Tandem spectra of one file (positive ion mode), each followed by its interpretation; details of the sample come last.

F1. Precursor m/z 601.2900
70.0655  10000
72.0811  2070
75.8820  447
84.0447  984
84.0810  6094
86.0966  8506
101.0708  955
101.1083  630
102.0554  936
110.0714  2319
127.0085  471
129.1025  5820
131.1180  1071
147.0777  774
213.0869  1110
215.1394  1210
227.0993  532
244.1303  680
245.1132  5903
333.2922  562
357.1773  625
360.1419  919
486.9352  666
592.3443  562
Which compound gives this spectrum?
By mass alone: 131.1180 C6H15N2O+, 110.0714 C5H8N3+, 102.0554 C4H8NO2+, 101.0708 C4H9N2O+, 86.0966 C5H12N+, 84.0810 C5H10N+, 84.0447 C4H6NO+, 72.0811 C4H10N+, 70.0655 C4H8N+. Possible markers: 110.0714 (histidine immonium), 86.0966 (leucine or isoleucine immonium), 84.0810 (lysine or pipecolate immonium). Retention 49 s.

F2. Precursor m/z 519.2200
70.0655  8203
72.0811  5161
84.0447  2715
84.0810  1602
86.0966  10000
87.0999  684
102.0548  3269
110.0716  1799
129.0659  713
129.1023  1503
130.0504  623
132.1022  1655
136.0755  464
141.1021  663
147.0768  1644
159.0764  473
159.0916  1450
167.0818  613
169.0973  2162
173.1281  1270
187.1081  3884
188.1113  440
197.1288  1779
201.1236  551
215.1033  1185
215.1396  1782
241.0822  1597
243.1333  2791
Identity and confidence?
Tentative formulas, best first: C22H35N2O12+ 0.11. By mass alone: 169.0973 C8H13N2O2+, 167.0818 C8H11N2O2+, 159.0916 C10H11N2+, 147.0768 C5H11N2O3+, 132.1022 C6H14NO2+, 130.0504 C5H8NO3+, 129.0659 C5H9N2O2+, 110.0716 C5H8N3+, 102.0548 C4H8NO2+, 86.0966 C5H12N+, 84.0810 C5H10N+, 84.0447 C4H6NO+, 72.0811 C4H10N+, 70.0655 C4H8N+. Possible markers: 110.0716 (histidine immonium), 86.0966 (leucine or isoleucine immonium), 84.0810 (lysine or pipecolate immonium). Retention 88 s.

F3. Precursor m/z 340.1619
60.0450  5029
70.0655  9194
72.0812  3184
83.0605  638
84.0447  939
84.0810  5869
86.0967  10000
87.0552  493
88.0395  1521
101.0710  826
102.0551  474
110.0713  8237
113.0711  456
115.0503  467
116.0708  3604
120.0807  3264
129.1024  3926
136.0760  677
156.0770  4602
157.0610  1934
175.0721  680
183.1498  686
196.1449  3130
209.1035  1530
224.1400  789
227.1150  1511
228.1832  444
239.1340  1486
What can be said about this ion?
Tentative formulas, best first: C14H22N5O5+ 0.44. By mass alone: 157.0610 C6H9N2O3+, 156.0770 C6H10N3O2+, 136.0760 C8H10NO+, 120.0807 C8H10N+, 116.0708 C5H10NO2+, 110.0713 C5H8N3+, 101.0710 C4H9N2O+, 88.0395 C3H6NO2+, 86.0967 C5H12N+, 84.0810 C5H10N+, 84.0447 C4H6NO+, 83.0605 C4H7N2+, 72.0812 C4H10N+, 70.0655 C4H8N+, 60.0450 C2H6NO+. Possible markers: 120.0807 (phenylalanine immonium), 110.0713 (histidine immonium), 86.0967 (leucine or isoleucine immonium). Retention 91 s.

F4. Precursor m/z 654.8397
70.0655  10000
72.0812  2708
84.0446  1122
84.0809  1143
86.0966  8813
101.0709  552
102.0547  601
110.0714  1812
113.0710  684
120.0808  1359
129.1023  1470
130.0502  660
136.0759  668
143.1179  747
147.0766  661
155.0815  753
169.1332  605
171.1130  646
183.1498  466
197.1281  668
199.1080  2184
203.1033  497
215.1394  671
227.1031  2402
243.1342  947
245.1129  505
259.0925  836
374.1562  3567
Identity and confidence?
By mass alone: 171.1130 C8H15N2O2+, 147.0766 C5H11N2O3+, 143.1179 C7H15N2O+, 136.0759 C8H10NO+, 130.0502 C5H8NO3+, 120.0808 C8H10N+, 113.0710 C5H9N2O+, 110.0714 C5H8N3+, 102.0547 C4H8NO2+, 101.0709 C4H9N2O+, 86.0966 C5H12N+, 84.0809 C5H10N+, 84.0446 C4H6NO+, 72.0812 C4H10N+, 70.0655 C4H8N+. Possible markers: 110.0714 (histidine immonium), 86.0966 (leucine or isoleucine immonium), 70.0655 (proline immonium). Retention 174 s.

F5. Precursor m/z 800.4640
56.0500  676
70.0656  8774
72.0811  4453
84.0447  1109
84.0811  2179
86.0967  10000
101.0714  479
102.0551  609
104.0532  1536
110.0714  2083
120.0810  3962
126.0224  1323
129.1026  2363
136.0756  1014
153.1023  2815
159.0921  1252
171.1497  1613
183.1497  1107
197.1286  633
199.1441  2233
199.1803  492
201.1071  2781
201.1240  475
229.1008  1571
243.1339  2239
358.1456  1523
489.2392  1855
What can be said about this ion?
By mass alone: 171.1497 C9H19N2O+, 159.0921 C10H11N2+, 153.1023 C8H13N2O+, 136.0756 C8H10NO+, 120.0810 C8H10N+, 110.0714 C5H8N3+, 102.0551 C4H8NO2+, 86.0967 C5H12N+, 84.0811 C5H10N+, 84.0447 C4H6NO+, 72.0811 C4H10N+, 70.0656 C4H8N+, 56.0500 C3H6N+. Possible markers: 120.0810 (phenylalanine immonium), 110.0714 (histidine immonium), 86.0967 (leucine or isoleucine immonium). Retention 225 s.

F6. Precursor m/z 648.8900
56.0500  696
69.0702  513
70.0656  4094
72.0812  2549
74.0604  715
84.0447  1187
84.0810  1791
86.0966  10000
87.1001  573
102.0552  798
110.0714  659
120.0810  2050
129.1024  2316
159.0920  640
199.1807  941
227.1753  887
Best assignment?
By mass alone: 159.0920 C10H11N2+, 120.0810 C8H10N+, 110.0714 C5H8N3+, 102.0552 C4H8NO2+, 86.0966 C5H12N+, 84.0810 C5H10N+, 84.0447 C4H6NO+, 74.0604 C3H8NO+, 72.0812 C4H10N+, 70.0656 C4H8N+, 69.0702 C5H9+, 56.0500 C3H6N+. Possible markers: 120.0810 (phenylalanine immonium), 86.0966 (leucine or isoleucine immonium), 84.0810 (lysine or pipecolate immonium). Retention 241 s.

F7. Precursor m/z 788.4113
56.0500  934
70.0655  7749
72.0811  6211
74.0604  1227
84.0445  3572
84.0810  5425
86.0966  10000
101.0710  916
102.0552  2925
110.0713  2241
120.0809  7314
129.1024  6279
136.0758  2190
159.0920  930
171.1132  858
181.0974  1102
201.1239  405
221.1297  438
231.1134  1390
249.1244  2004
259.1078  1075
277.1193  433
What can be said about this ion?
By mass alone: 171.1132 C8H15N2O2+, 159.0920 C10H11N2+, 136.0758 C8H10NO+, 120.0809 C8H10N+, 110.0713 C5H8N3+, 102.0552 C4H8NO2+, 101.0710 C4H9N2O+, 86.0966 C5H12N+, 84.0810 C5H10N+, 84.0445 C4H6NO+, 74.0604 C3H8NO+, 72.0811 C4H10N+, 70.0655 C4H8N+, 56.0500 C3H6N+. Possible markers: 136.0758 (tyrosine immonium), 120.0809 (phenylalanine immonium), 110.0713 (histidine immonium). Retention 242 s.

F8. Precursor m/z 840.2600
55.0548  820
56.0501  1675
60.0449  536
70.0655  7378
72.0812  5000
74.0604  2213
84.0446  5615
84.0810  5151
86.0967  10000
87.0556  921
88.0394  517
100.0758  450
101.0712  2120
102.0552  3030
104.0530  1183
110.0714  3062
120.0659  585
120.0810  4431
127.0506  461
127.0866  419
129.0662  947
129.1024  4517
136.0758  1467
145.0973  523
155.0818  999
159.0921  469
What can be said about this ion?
By mass alone: 155.0818 C7H11N2O2+, 145.0973 C6H13N2O2+, 136.0758 C8H10NO+, 129.0662 C5H9N2O2+, 120.0810 C8H10N+, 120.0659 C4H10NO3+, 110.0714 C5H8N3+, 102.0552 C4H8NO2+, 101.0712 C4H9N2O+, 88.0394 C3H6NO2+, 87.0556 C3H7N2O+, 86.0967 C5H12N+, 84.0810 C5H10N+, 84.0446 C4H6NO+, 74.0604 C3H8NO+, 72.0812 C4H10N+, 70.0655 C4H8N+, 60.0449 C2H6NO+, 56.0501 C3H6N+, 55.0548 C4H7+. Possible markers: 120.0810 (phenylalanine immonium), 110.0714 (histidine immonium), 86.0967 (leucine or isoleucine immonium). Retention 245 s.

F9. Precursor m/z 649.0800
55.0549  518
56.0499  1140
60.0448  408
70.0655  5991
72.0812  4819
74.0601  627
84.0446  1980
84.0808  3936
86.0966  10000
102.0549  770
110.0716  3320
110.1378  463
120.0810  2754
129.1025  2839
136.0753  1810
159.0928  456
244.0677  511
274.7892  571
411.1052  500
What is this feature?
By mass alone: 120.0810 C8H10N+, 110.0716 C5H8N3+, 102.0549 C4H8NO2+, 86.0966 C5H12N+, 84.0808 C5H10N+, 84.0446 C4H6NO+, 74.0601 C3H8NO+, 72.0812 C4H10N+, 70.0655 C4H8N+, 56.0499 C3H6N+, 55.0549 C4H7+. Possible markers: 120.0810 (phenylalanine immonium), 110.0716 (histidine immonium), 86.0966 (leucine or isoleucine immonium). Retention 276 s.

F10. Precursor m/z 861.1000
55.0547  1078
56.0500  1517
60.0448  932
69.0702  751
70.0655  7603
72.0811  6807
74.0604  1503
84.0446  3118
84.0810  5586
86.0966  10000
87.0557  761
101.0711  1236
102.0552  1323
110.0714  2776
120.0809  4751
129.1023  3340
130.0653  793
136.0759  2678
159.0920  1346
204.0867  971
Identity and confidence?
By mass alone: 159.0920 C10H11N2+, 136.0759 C8H10NO+, 130.0653 C9H8N+, 120.0809 C8H10N+, 110.0714 C5H8N3+, 102.0552 C4H8NO2+, 101.0711 C4H9N2O+, 87.0557 C3H7N2O+, 86.0966 C5H12N+, 84.0810 C5H10N+, 84.0446 C4H6NO+, 74.0604 C3H8NO+, 72.0811 C4H10N+, 70.0655 C4H8N+, 69.0702 C5H9+, 60.0448 C2H6NO+, 56.0500 C3H6N+, 55.0547 C4H7+. Possible markers: 136.0759 (tyrosine immonium), 120.0809 (phenylalanine immonium), 110.0714 (histidine immonium). Retention 298 s.

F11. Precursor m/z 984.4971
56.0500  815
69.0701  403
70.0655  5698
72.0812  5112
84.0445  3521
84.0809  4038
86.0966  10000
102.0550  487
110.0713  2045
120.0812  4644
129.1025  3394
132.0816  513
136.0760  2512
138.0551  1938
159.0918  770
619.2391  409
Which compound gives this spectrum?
By mass alone: 159.0918 C10H11N2+, 138.0551 C7H8NO2+, 136.0760 C8H10NO+, 132.0816 C9H10N+, 120.0812 C8H10N+, 110.0713 C5H8N3+, 86.0966 C5H12N+, 84.0809 C5H10N+, 84.0445 C4H6NO+, 72.0812 C4H10N+, 70.0655 C4H8N+, 56.0500 C3H6N+. Possible markers: 136.0760 (tyrosine immonium), 120.0812 (phenylalanine immonium), 110.0713 (histidine immonium). Retention 306 s.

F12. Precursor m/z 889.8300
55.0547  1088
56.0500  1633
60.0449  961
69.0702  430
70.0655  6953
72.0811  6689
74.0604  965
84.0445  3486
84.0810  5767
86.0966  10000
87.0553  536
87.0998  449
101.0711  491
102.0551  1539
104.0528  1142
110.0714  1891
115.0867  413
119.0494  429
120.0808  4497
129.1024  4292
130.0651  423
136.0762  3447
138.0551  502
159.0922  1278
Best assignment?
By mass alone: 159.0922 C10H11N2+, 138.0551 C7H8NO2+, 136.0762 C8H10NO+, 120.0808 C8H10N+, 110.0714 C5H8N3+, 102.0551 C4H8NO2+, 87.0553 C3H7N2O+, 86.0966 C5H12N+, 84.0810 C5H10N+, 84.0445 C4H6NO+, 74.0604 C3H8NO+, 72.0811 C4H10N+, 70.0655 C4H8N+, 60.0449 C2H6NO+, 56.0500 C3H6N+, 55.0547 C4H7+. Possible markers: 136.0762 (tyrosine immonium), 120.0808 (phenylalanine immonium), 110.0714 (histidine immonium). Retention 307 s.

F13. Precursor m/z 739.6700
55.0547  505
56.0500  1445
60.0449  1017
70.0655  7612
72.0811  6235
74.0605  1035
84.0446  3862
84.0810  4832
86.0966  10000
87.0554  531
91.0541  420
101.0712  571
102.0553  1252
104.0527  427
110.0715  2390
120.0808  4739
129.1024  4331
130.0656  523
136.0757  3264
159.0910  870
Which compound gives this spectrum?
Tentative formulas, best first: C48H87N2O3+ 0.22. By mass alone: 136.0757 C8H10NO+, 130.0656 C9H8N+, 120.0808 C8H10N+, 110.0715 C5H8N3+, 102.0553 C4H8NO2+, 101.0712 C4H9N2O+, 87.0554 C3H7N2O+, 86.0966 C5H12N+, 84.0810 C5H10N+, 84.0446 C4H6NO+, 74.0605 C3H8NO+, 72.0811 C4H10N+, 70.0655 C4H8N+, 60.0449 C2H6NO+, 56.0500 C3H6N+, 55.0547 C4H7+. Possible markers: 136.0757 (tyrosine immonium), 120.0808 (phenylalanine immonium), 110.0715 (histidine immonium). Retention 308 s.

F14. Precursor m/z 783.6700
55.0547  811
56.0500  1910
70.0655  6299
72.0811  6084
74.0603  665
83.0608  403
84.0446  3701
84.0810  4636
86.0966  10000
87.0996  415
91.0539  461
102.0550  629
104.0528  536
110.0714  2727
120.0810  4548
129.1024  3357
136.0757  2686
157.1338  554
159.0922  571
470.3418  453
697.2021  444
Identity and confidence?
By mass alone: 159.0922 C10H11N2+, 157.1338 C8H17N2O+, 136.0757 C8H10NO+, 120.0810 C8H10N+, 110.0714 C5H8N3+, 102.0550 C4H8NO2+, 86.0966 C5H12N+, 84.0810 C5H10N+, 84.0446 C4H6NO+, 74.0603 C3H8NO+, 72.0811 C4H10N+, 70.0655 C4H8N+, 56.0500 C3H6N+, 55.0547 C4H7+. Possible markers: 136.0757 (tyrosine immonium), 120.0810 (phenylalanine immonium), 110.0714 (histidine immonium). Retention 330 s.

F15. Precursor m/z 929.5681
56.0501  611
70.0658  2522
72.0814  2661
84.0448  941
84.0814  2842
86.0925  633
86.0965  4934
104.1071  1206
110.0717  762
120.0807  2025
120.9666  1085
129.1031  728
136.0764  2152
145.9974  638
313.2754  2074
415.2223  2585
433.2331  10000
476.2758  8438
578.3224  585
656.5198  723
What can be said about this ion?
By mass alone: 136.0764 C8H10NO+, 120.0807 C8H10N+, 104.1071 C5H14NO+, 86.0965 C5H12N+, 84.0814 C5H10N+, 84.0448 C4H6NO+, 72.0814 C4H10N+, 70.0658 C4H8N+, 56.0501 C3H6N+. Possible markers: 136.0764 (tyrosine immonium), 120.0807 (phenylalanine immonium), 86.0965 (leucine or isoleucine immonium). Retention 370 s.

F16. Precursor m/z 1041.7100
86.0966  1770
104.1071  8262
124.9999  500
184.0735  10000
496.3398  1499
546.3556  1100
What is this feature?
By mass alone: 104.1071 C5H14NO+, 86.0966 C5H12N+. Possible markers: 104.1071 (choline). Retention 374 s.

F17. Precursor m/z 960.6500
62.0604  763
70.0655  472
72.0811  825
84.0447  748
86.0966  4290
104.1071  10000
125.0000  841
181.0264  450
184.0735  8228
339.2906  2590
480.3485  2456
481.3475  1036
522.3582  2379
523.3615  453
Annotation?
By mass alone: 104.1071 C5H14NO+, 86.0966 C5H12N+, 84.0447 C4H6NO+, 72.0811 C4H10N+, 62.0604 C2H8NO+. Possible markers: 104.1071 (choline). Retention 383 s.

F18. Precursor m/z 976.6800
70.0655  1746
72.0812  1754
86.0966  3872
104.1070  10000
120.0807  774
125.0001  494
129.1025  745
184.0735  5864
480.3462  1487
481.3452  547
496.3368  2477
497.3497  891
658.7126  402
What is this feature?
By mass alone: 120.0807 C8H10N+, 104.1070 C5H14NO+, 86.0966 C5H12N+, 72.0812 C4H10N+, 70.0655 C4H8N+. Possible markers: 104.1070 (choline), 70.0655 (proline immonium). Retention 386 s.

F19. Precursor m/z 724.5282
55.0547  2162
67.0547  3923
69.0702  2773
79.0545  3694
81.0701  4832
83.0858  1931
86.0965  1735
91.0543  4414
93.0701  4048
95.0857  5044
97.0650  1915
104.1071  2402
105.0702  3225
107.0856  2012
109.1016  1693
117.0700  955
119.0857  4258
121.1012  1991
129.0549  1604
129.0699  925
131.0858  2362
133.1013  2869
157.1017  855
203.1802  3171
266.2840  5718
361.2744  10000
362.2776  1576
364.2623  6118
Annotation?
Best ion formula, uncertain: C41H75NO7P+. This scan alone may not settle the call. Retention 419 s.
Peak formulas, by exact mass: 55.0547 = C4H7+; 67.0547 = C5H7+; 69.0702 = C5H9+; 79.0545 = C6H7+; 81.0701 = C6H9+; 83.0858 = C6H11+; 86.0965 = C5H12N+; 91.0543 = C7H7+; 93.0701 = C7H9+; 95.0857 = C7H11+; 97.0650 = C6H9O+; 104.1071 = C5H14NO+; 105.0702 = C8H9+; 107.0856 = C8H11+; 109.1016 = C8H13+; 117.0700 = C9H9+; 119.0857 = C9H11+; 121.1012 = C9H13+; 129.0549 = C6H9O3+; 129.0699 = C10H9+; 131.0858 = C10H11+; 133.1013 = C10H13+; 157.1017 = C12H13+; 203.1802 = C15H23+; 266.2840 = C18H36N+; 361.2744 = C23H37O3+; 364.2623 = C18H39NO4P+

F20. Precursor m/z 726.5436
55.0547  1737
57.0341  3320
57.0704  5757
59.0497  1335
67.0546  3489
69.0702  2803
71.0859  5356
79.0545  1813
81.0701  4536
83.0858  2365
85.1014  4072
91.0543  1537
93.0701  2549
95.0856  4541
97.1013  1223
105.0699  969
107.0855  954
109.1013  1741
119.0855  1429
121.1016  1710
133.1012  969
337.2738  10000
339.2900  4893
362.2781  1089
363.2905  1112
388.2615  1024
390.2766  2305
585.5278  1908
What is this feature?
Likely the lipid PE O-36:4 (C41H76NO7P, [M+H]+). Retention 541 s.
Peak formulas, by exact mass: 55.0547 = C4H7+; 57.0341 = C3H5O+; 57.0704 = C4H9+; 59.0497 = C3H7O+; 67.0546 = C5H7+; 69.0702 = C5H9+; 71.0859 = C5H11+; 79.0545 = C6H7+; 81.0701 = C6H9+; 83.0858 = C6H11+; 85.1014 = C6H13+; 91.0543 = C7H7+; 93.0701 = C7H9+; 95.0856 = C7H11+; 97.1013 = C7H13+; 105.0699 = C8H9+; 107.0855 = C8H11+; 109.1013 = C8H13+; 119.0855 = C9H11+; 121.1016 = C9H13+; 133.1012 = C10H13+; 337.2738 = C21H37O3+; 339.2900 = C21H39O3+; 363.2905 = C23H39O3+; 388.2615 = C20H39NO4P+; 390.2766 = C20H41NO4P+

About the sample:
Species: Mus musculus
Acquired on: Q Exactive
Sample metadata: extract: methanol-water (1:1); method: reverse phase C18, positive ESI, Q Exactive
Data set: ABX 3D Mouse Plates 1-16
Keywords: 3DMouse
